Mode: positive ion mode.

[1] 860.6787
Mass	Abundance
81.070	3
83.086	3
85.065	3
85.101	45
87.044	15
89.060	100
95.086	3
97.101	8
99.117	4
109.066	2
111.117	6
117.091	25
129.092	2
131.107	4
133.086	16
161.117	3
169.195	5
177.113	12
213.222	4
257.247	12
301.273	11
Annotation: Small ions: 169.195 C12H25+, 133.086 C6H13O3+, 117.091 C6H13O2+, 111.117 C8H15+, 97.101 C7H13+, 89.060 C4H9O2+, 87.044 C4H7O2+, 85.101 C6H13+. RT = 7.8 min

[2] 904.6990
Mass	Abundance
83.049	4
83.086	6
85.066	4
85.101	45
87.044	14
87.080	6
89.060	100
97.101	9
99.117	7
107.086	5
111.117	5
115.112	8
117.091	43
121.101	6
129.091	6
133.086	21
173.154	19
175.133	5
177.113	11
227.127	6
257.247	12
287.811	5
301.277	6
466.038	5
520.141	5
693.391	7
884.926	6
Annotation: C46H98NO15+; most likely C46H94O15 as [M+NH4]+. No structure assigned. RT = 7.8 min.
Peak formulas, by exact mass: 257.247 = C16H33O2+ | 177.113 = C8H17O4+ | 175.133 = C9H19O3+ | 173.154 = C10H21O2+ | 133.086 = C6H13O3+ | 129.091 = C7H13O2+ | 117.091 = C6H13O2+ | 115.112 = C7H15O+ | 111.117 = C8H15+ | 107.086 = C8H11+ | 99.117 = C7H15+ | 97.101 = C7H13+ | 89.060 = C4H9O2+ | 87.080 = C5H11O+ | 87.044 = C4H7O2+ | 85.101 = C6H13+ | 85.066 = C5H9O+ | 83.086 = C6H11+ | 83.049 = C5H7O+

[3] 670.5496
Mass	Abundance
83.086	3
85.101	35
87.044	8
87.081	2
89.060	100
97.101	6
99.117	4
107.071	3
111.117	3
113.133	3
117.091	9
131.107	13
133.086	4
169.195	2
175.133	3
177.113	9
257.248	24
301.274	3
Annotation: Tentatively CCCCCCCCCCCCCCOCC(C)OCC(C)OCC(C)OCCOCCOCCOCCOCCOCCO or a related isomer (C35H72O10, [M+NH4]+). RT = 7.8 min.
Peak formulas, by exact mass: 257.248 = C16H33O2+ | 131.107 = C7H15O2+ | 117.091 = C6H13O2+ | 99.117 = C7H15+ | 97.101 = C7H13+ | 87.044 = C4H7O2+ | 85.101 = C6H13+

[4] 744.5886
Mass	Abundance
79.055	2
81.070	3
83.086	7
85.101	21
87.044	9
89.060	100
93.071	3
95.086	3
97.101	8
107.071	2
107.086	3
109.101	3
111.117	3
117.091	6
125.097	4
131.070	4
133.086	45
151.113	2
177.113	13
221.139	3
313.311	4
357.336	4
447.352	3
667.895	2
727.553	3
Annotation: Tentatively CCCCCCCCCCCCCCCCOCCOCCOCCOCCOCCOCCOCCOCCOCCOCCOCCO or a related isomer (C38H78O12, [M+NH4]+). RT = 7.8 min.
Structure candidates for C38H78O12 [M+NH4]+, most likely first: CCCCCCCCCCCCCCCCOCCOCCOCCOCCOCCOCCOCCOCCOCCOCCOCCO 0.62 | not listed 0.38
Peak formulas, by exact mass: 357.336 = C22H45O3+ | 313.311 = C20H41O2+ | 177.113 = C8H17O4+ | 133.086 = C6H13O3+ | 131.070 = C6H11O3+ | 117.091 = C6H13O2+ | 97.101 = C7H13+ | 89.060 = C4H9O2+ | 87.044 = C4H7O2+ | 85.101 = C6H13+ | 83.086 = C6H11+

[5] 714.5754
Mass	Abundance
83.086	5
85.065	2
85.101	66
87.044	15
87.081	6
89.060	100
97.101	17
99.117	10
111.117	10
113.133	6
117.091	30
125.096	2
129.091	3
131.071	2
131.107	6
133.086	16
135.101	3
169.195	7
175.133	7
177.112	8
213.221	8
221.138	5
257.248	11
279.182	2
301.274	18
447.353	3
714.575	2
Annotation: Tentatively CCCCCCCCCCCCCCCCCOCCOCCOCCOCCOCCOCCOCCOCCOCCOCCO or a related isomer (C37H76O11, [M+NH4]+). RT = 7.7 min.
Peak formulas, by exact mass: 714.575 = C37H80NO11+ precursor | 301.274 = C18H37O3+ | 257.248 = C16H33O2+ | 213.221 = C14H29O+ | 175.133 = C9H19O3+ | 169.195 = C12H25+ | 131.107 = C7H15O2+ | 117.091 = C6H13O2+ | 113.133 = C8H17+ | 111.117 = C8H15+ | 99.117 = C7H15+ | 97.101 = C7H13+ | 87.081 = C5H11O+ | 87.044 = C4H7O2+ | 85.101 = C6H13+ | 83.086 = C6H11+

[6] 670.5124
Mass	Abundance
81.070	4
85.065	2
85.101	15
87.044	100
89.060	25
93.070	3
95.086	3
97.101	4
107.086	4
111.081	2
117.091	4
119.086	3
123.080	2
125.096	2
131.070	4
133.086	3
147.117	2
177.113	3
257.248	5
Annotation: C34H72NO11+; most likely C34H68O11 as [M+NH4]+. No structure assigned. This scan alone may not settle the call. RT = 7.7 min.
Structure candidates for C34H68O11 [M+NH4]+, most likely first: CCCCCCCCCCCCCCCC(=O)OCCOCCOCCOCCOCCOCCOCCOCCOCCO 0.36 | not listed 0.64
Peak formulas, by exact mass: 257.248 = C16H33O2+ | 117.091 = C6H13O2+ | 89.060 = C4H9O2+ | 87.044 = C4H7O2+ | 85.101 = C6H13+

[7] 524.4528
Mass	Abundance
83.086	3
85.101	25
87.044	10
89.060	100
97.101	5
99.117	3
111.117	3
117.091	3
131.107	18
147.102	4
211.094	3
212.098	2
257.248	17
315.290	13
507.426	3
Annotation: Tentatively CCCCCCCCCCCCOCC(C)OCC(C)OCC(C)OCC(C)OCCOCCO or a related isomer (C28H58O7, [M+NH4]+). RT = 7.7 min.
Peak formulas, by exact mass: 257.248 = C16H33O2+ | 131.107 = C7H15O2+ | 97.101 = C7H13+ | 87.044 = C4H7O2+ | 85.101 = C6H13+

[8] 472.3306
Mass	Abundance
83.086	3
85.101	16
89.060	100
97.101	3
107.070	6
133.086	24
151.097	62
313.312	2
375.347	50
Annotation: Tentatively 2-[2-(2-hexadecoxyethoxy)ethoxy]ethyl hydrogen sulfate, CCCCCCCCCCCCCCCCOCCOCCOCCOS(=O)(=O)O or a related isomer (C22H46O7S, [M+NH4]+). RT = 7.7 min.
Structure candidates for C22H46O7S [M+NH4]+, most likely first: 2-[2-(2-hexadecoxyethoxy)ethoxy]ethyl hydrogen sulfate, CCCCCCCCCCCCCCCCOCCOCCOCCOS(=O)(=O)O 0.65 | not listed 0.35
Peak formulas, by exact mass: 375.347 = C22H47O4+ (H3NO3S lost) | 151.097 = C6H15O4+ | 133.086 = C6H13O3+ | 107.070 = C4H11O3+ | 89.060 = C4H9O2+ | 85.101 = C6H13+

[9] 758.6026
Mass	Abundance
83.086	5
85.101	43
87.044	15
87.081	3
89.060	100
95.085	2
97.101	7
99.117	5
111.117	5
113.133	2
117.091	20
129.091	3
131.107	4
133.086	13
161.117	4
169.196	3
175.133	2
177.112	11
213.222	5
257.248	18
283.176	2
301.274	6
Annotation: Tentatively CCCCCCCCCCCCCCCCCOCCOCCOCCOCCOCCOCCOCCOCCOCCOCCOCCO or a related isomer (C39H80O12, [M+NH4]+). Class: Organooxygen compounds. RT = 7.7 min.
Peak formulas, by exact mass: 301.274 = C18H37O3+ | 257.248 = C16H33O2+ | 213.222 = C14H29O+ | 177.112 = C8H17O4+ | 161.117 = C8H17O3+ | 133.086 = C6H13O3+ | 131.107 = C7H15O2+ | 117.091 = C6H13O2+ | 111.117 = C8H15+ | 99.117 = C7H15+ | 97.101 = C7H13+ | 89.060 = C4H9O2+ | 87.044 = C4H7O2+ | 85.101 = C6H13+ | 83.086 = C6H11+

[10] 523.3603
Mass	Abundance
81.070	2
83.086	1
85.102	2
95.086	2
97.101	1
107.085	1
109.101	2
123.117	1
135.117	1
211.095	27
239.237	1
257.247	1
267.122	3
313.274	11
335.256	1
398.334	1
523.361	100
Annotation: Best ion formula, uncertain: C28H52NaO7+. RT = 7.7 min.
Peak formulas, by exact mass: 523.361 = C28H52NaO7+ precursor | 313.274 = C19H37O3+ | 267.122 = C12H20NaO5+ | 211.095 = C9H16NaO4+ | 109.101 = C8H13+ | 97.101 = C7H13+ | 95.086 = C7H11+ | 85.102 = C6H13+ | 81.070 = C6H9+

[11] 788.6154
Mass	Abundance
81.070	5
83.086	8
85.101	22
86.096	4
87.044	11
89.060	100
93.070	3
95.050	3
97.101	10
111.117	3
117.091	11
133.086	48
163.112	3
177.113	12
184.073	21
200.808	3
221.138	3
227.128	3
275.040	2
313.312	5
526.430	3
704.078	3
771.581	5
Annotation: Tentatively CCCCCCCCCCCCCCCCOCCOCCOCCOCCOCCOCCOCCOCCOCCOCCOCCOCCO or a related isomer (C40H82O13, [M+NH4]+). RT = 7.8 min.
Structure candidates for C40H82O13 [M+NH4]+, most likely first: CCCCCCCCCCCCCCCCOCCOCCOCCOCCOCCOCCOCCOCCOCCOCCOCCOCCO 0.38 | CCCCCCCCC(CCCCCC)COCCOCCOCCOCCOCCOCCOCCOCCOCCOCCOCCOCCO 0.05 | CCCCCCCCCCCCC(CC)COCCOCCOCCOCCOCCOCCOCCOCCOCCOCCOCCOCCO 0.04 | not listed 0.53
Peak formulas, by exact mass: 771.581 = C40H83O13+ (NH3 lost) | 313.312 = C20H41O2+ | 184.073 = C9H12O4+• | 177.113 = C8H17O4+ | 133.086 = C6H13O3+ | 117.091 = C6H13O2+ | 97.101 = C7H13+ | 89.060 = C4H9O2+ | 87.044 = C4H7O2+ | 85.101 = C6H13+ | 83.086 = C6H11+ | 81.070 = C6H9+

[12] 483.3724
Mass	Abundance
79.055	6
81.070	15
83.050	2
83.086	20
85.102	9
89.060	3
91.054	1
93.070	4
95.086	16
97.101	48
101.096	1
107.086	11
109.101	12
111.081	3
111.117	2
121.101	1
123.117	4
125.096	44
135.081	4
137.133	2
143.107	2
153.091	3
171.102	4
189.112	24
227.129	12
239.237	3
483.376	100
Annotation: Small ions: 171.102 C9H15O3+, 123.117 C9H15+, 111.081 C7H11O+, 109.101 C8H13+, 107.086 C8H11+, 97.101 C7H13+, 95.086 C7H11+, 93.070 C7H9+, 89.060 C4H9O2+, 85.102 C6H13+, 83.086 C6H11+, 81.070 C6H9+, 79.055 C6H7+. RT = 7.8 min

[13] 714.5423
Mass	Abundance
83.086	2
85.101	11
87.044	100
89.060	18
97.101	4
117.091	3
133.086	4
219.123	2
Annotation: Tentative formulas, best first: C40H77NO7P+ (100% of fragment height); C38H78NNaO7P+ (100% of fragment height); C42H72N3O6+ (100% of fragment height). Small ions: 89.060 C4H9O2+, 87.044 C4H7O2+, 85.101 C6H13+. RT = 7.6 min

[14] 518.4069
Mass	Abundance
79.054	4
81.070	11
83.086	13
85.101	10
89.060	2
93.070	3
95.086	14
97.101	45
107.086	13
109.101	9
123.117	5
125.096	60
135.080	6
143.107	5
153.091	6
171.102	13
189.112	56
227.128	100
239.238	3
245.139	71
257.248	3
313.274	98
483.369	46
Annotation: Best ion formula, uncertain: C28H56NO7+. RT = 7.7 min.
Peak formulas, by exact mass: 483.369 = C28H51O6+ (H2O + NH3 lost) | 313.274 = C19H37O3+ | 245.139 = C12H21O5+ | 227.128 = C12H19O4+ | 189.112 = C9H17O4+ | 171.102 = C9H15O3+ | 153.091 = C9H13O2+ | 143.107 = C8H15O2+ | 123.117 = C9H15+ | 109.101 = C8H13+ | 107.086 = C8H11+ | 97.101 = C7H13+ | 95.086 = C7H11+ | 85.101 = C6H13+ | 83.086 = C6H11+ | 81.070 = C6H9+ | 79.054 = C6H7+

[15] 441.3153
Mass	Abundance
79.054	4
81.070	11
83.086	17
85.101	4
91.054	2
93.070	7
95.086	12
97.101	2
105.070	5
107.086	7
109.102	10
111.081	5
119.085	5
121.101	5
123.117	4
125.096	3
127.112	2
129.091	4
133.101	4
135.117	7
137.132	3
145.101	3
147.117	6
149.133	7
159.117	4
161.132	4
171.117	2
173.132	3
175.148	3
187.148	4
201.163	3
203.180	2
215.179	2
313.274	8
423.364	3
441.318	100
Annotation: Tentative formulas, best first: C32H41O+ (94% of fragment height); C24H45N2O3S+ (100% of fragment height). Assuming C32H41O+: fragments: 215.179 C16H23+, 203.180 C15H23+, 187.148 C14H19+, 175.148 C13H19+, 173.132 C13H17+, 171.117 C13H15+, 161.132 C12H17+, 159.117 C12H15+, 149.133 C11H17+, 147.117 C11H15+, 145.101 C11H13+, 137.132 C10H17+, 135.117 C10H15+, 133.101 C10H13+, 127.112 C8H15O+, 123.117 C9H15+, 119.085 C9H11+, 111.081 C7H11O+, 109.102 C8H13+, 107.086 C8H11+, 105.070 C8H9+, 97.101 C7H13+, 95.086 C7H11+, 93.070 C7H9+, 91.054 C7H7+, 85.101 C6H13+, 83.086 C6H11+, 81.070 C6H9+, 79.054 C6H7+. RT = 7.7 min

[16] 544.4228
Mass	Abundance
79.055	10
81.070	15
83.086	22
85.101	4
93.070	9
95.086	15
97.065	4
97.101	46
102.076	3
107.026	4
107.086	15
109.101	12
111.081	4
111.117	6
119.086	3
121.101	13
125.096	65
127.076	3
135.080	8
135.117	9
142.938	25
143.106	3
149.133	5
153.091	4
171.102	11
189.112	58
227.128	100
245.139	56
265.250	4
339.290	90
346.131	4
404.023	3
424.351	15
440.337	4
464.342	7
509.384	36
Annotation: Best ion formula, uncertain: C30H58NO7+. RT = 7.8 min.
Peak formulas, by exact mass: 509.384 = C30H53O6+ (H2O + NH3 lost) | 440.337 = C25H46NO5+ (C5H12O2 lost) | 339.290 = C21H39O3+ | 245.139 = C12H21O5+ | 227.128 = C12H19O4+ | 189.112 = C9H17O4+ | 171.102 = C9H15O3+ | 149.133 = C11H17+ | 135.117 = C10H15+ | 111.117 = C8H15+ | 111.081 = C7H11O+ | 109.101 = C8H13+ | 107.086 = C8H11+ | 97.101 = C7H13+ | 97.065 = C6H9O+ | 95.086 = C7H11+ | 93.070 = C7H9+ | 83.086 = C6H11+ | 81.070 = C6H9+ | 79.055 = C6H7+

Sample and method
Species named by the depositors: Homo sapiens
Acquired on: Q Exactive
Setting: house
Extract: ethanol
Material: surface swab
Title: Homechem LCMS data
Accession: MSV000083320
